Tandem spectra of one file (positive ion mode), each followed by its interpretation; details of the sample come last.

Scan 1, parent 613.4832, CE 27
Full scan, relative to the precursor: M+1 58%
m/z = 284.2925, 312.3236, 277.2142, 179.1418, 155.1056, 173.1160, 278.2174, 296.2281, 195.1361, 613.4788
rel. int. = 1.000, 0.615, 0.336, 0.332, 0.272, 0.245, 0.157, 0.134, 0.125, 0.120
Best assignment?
Best ion formula, uncertain: C39H65O5+. This ion alone may not settle the call. Some main peaks are unassigned, so the spectrum may be mixed. RT = 9.5 min

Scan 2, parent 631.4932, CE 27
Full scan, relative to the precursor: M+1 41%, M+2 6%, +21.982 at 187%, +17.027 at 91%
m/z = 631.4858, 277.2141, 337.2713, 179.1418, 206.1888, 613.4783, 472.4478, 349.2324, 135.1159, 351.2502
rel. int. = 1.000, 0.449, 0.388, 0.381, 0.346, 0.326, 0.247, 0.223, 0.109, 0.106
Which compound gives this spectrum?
Best ion formula, uncertain: C39H67O6+. RT = 9.6 min.
Fragment ions: 631.4858 = C39H67O6+ precursor | 613.4783 = C39H65O5+ | 351.2502 = C21H35O4+ | 337.2713 = C21H37O3+ | 277.2141 = C18H29O2+ | 179.1418 = C12H19O+ | 135.1159 = C10H15+

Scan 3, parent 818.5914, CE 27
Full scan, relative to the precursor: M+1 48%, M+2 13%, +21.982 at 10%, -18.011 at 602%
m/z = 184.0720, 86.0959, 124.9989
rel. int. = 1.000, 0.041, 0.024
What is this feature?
Likely the lipid PC 36:2;O2 (C44H84NO10P, [M+H]+). (p = 0.82). RT = 9.6 min.
Fragment ions: 184.0720 = C5H15NO4P+ | 86.0959 = C5H12N+

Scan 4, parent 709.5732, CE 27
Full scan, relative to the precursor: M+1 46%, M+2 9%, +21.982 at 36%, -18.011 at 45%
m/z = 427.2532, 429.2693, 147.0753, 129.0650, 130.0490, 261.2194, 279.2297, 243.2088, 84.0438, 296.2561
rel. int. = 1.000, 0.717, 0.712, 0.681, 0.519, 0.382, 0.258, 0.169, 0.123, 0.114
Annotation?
Best ion formula, uncertain: C41H77N2O7+. This ion alone may not settle the call. (p = 0.72). RT = 9.6 min.
Fragment ions: 429.2693 = C22H39NO7+• | 427.2532 = C22H37NO7+• | 296.2561 = C18H34NO2+ | 279.2297 = C18H31O2+ | 261.2194 = C18H29O+ | 243.2088 = C18H27+ | 147.0753 = C5H11N2O3+ | 130.0490 = C5H8NO3+ | 129.0650 = C5H9N2O2+ | 84.0438 = C4H6NO+

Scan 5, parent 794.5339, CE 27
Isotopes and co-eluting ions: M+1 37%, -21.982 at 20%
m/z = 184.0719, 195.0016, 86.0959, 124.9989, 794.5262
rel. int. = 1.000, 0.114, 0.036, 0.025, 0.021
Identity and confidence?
Likely the lipid PC 36:6;O (C44H76NO9P, [M+H]+). (p = 0.87). RT = 9.6 min.
Fragment ions: 794.5262 = C44H77NO9P+ precursor | 184.0719 = C5H15NO4P+

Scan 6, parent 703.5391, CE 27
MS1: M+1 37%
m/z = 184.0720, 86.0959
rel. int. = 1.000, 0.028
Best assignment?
A weak lead: SM 33:2;O3, C38H75N2O7P, [M+H]+. (p = 0.62). RT = 9.6 min.
Fragment ions: 184.0720 = C5H15NO4P+

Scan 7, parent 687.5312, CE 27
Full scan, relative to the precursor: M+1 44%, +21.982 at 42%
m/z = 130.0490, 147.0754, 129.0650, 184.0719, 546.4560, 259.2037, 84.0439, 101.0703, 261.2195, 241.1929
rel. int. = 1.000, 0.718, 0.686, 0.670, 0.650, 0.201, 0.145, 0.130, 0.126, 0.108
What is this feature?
By mass alone: 147.0754 C5H11N2O3+, 130.0490 C5H8NO3+, 129.0650 C5H9N2O2+, 101.0703 C4H9N2O+, 84.0439 C4H6NO+. RT = 9.6 min

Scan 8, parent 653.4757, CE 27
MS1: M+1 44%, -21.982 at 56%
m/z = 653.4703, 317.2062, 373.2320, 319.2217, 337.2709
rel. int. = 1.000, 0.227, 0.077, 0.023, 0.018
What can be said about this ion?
Best ion formula, uncertain: C39H66NaO6+. RT = 9.6 min.
Fragment ions: 653.4703 = C39H66NaO6+ precursor | 373.2320 = C21H34NaO4+ | 337.2709 = C21H37O3+ | 319.2217 = C18H32NaO3+ | 317.2062 = C18H30NaO3+

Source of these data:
Organism: Helicoverpa armigera
Acquired on: Thermo Fusion Tribrid Orbitrap
Time: late response (48 h)
Material: whole larvae
Medium: artificial diet
Method: positive mode
Treatment: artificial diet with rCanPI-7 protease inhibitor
Sample: sample source: Late
Project: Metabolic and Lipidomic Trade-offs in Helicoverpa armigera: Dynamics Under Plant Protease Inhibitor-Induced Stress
